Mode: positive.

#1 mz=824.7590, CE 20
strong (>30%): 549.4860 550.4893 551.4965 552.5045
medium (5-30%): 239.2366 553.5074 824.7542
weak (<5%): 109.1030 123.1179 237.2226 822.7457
Ion formula C51H100NO6+; adduct and structure open. The selected precursor is its M+2 isotope peak. RT = 8.5 min

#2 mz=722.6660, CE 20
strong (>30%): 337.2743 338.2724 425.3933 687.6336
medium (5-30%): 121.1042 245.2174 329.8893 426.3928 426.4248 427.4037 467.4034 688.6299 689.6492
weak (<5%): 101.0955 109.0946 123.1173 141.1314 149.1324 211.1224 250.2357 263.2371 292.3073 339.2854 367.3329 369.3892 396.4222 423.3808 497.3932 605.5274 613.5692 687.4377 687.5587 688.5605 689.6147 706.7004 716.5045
Ion formula C45H88NO5+; adduct and structure open. This scan alone may not settle the call. RT = 7.2 min

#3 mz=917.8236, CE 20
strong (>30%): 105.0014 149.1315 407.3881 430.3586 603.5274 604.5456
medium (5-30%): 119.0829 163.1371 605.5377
Tentative composition C57H109N2O6+. Another ion of the same compound would help confirm this. RT = 9.1 min.
Peak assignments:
  m/z 605.5377 C38H71NO4+•
  m/z 604.5456 C39H72O4+•
  m/z 603.5274 C34H71N2O6+
  m/z 430.3586 C32H46+•
  m/z 407.3881 C27H51O2+
  m/z 149.1315 C11H17+

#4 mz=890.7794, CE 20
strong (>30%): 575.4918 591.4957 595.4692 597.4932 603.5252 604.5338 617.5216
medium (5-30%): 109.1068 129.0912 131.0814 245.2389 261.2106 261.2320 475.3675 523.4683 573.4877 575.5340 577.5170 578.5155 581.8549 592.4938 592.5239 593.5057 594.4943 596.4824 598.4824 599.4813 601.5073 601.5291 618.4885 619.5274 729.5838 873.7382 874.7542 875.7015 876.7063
Tentative composition C55H104NO7+. RT = 7.5 min.
Peak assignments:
  m/z 874.7542 C54H100NO7+ (CH4 lost)
  m/z 618.4885 C38H66O6+•
  m/z 604.5338 C38H70NO4+
  m/z 603.5252 C38H69NO4+•
  m/z 592.4938 C36H66NO5+
  m/z 591.4957 C37H67O5+
  m/z 578.5155 C36H68NO4+
  m/z 577.5170 C37H69O4+
  m/z 573.4877 C37H65O4+
  m/z 129.0912 C7H13O2+

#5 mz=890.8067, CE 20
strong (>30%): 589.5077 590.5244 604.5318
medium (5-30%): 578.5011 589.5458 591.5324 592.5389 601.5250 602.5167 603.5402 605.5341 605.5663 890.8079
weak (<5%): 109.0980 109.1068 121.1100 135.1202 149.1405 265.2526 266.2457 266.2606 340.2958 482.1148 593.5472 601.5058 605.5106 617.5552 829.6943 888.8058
Tentative composition C56H106NO6+. The selected precursor is its M+2 isotope peak. RT = 8.9 min

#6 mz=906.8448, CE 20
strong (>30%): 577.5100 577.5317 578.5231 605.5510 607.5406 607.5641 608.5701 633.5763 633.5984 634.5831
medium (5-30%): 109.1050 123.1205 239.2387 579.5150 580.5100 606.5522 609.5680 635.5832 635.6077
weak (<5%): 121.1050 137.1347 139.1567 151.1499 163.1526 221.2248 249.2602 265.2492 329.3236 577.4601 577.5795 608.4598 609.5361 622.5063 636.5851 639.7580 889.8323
Ion formula C57H112NO6+; adduct and structure open. RT = 10.0 min

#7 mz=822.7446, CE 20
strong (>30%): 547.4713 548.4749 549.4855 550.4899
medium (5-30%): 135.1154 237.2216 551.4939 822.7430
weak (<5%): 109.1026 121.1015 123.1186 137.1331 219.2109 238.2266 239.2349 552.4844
Ion formula C51H98NO6+; adduct and structure open. The selected precursor is its M+2 isotope peak. RT = 8.2 min

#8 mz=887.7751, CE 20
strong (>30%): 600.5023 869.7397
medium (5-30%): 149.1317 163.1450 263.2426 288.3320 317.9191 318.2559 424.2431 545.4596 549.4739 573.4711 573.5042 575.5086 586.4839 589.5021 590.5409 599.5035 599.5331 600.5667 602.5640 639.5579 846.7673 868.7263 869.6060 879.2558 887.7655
Tentative composition C55H103N2O6+. Another ion of the same compound would help confirm this. RT = 8.3 min.
Peak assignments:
  m/z 639.5579 C39H75O6+
  m/z 600.5023 C38H66NO4+
  m/z 599.5331 C35H71N2O5+
  m/z 599.5035 C39H67O4+
  m/z 590.5409 C37H70N2O3+•
  m/z 586.4839 C37H64NO4+
  m/z 545.4596 C35H61O4+
  m/z 163.1450 C7H19N2O2+
  m/z 149.1317 C11H17+

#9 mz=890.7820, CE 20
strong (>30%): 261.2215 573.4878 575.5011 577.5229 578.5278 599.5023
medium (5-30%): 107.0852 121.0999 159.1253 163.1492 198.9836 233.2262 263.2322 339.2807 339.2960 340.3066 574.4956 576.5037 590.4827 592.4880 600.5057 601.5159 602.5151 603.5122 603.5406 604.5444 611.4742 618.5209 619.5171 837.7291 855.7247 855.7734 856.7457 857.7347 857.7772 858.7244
Tentative composition C55H104NO7+. This scan alone may not settle the call. RT = 7.1 min

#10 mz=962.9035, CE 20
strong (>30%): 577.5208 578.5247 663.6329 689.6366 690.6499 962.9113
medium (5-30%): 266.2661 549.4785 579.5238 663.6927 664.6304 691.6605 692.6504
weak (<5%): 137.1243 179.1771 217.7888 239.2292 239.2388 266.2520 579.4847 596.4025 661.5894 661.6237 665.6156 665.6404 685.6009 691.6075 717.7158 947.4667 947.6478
Ion formula C61H120NO6+; adduct and structure open. Likely class: Glycerolipids. RT = 11.0 min.
Peak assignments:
  m/z 962.9113 precursor
  m/z 691.6605 C45H87O4+
  m/z 663.6329 C43H83O4+
  m/z 577.5208 C37H69O4+
  m/z 549.4785 C34H63NO4+•

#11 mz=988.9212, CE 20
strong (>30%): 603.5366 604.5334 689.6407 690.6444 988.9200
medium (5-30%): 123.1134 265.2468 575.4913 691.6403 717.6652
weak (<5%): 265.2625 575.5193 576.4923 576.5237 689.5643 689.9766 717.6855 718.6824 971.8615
Ion formula C63H122NO6+; adduct and structure open. Likely class: Glycerolipids. This scan alone may not settle the call. RT = 11.1 min.
Peak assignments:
  m/z 988.9200 precursor
  m/z 689.6407 C45H85O4+
  m/z 604.5334 C38H70NO4+
  m/z 603.5366 C39H71O4+

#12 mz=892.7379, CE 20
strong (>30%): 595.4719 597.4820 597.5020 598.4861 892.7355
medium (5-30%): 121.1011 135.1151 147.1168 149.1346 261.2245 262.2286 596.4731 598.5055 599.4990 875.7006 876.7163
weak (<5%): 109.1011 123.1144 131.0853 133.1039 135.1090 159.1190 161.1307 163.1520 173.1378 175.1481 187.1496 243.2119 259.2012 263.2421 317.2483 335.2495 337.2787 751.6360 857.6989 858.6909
Tentative composition C57H98NO6+. This scan alone may not settle the call. RT = 7.6 min

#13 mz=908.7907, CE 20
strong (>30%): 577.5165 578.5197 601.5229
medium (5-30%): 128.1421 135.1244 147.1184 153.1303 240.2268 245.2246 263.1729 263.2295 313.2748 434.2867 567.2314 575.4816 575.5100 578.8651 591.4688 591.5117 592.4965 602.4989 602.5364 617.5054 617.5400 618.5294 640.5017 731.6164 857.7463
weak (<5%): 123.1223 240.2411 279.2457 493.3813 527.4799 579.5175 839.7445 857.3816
Tentative composition C55H106NO8+. RT = 7.2 min.
Peak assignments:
  m/z 857.7463 C54H99NO6+•
  m/z 618.5294 C35H72NO7+
  m/z 602.5364 C35H72NO6+
  m/z 602.4989 C34H68NO7+
  m/z 592.4965 C36H66NO5+
  m/z 577.5165 C37H69O4+
  m/z 493.3813 C37H49+
  m/z 313.2748 C19H37O3+

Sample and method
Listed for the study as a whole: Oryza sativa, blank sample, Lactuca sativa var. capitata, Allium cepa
Mass spectrometer: Waters Xevo G2 Q-Tof
Run details: organism: Persea americana; tissue: pericarp
Data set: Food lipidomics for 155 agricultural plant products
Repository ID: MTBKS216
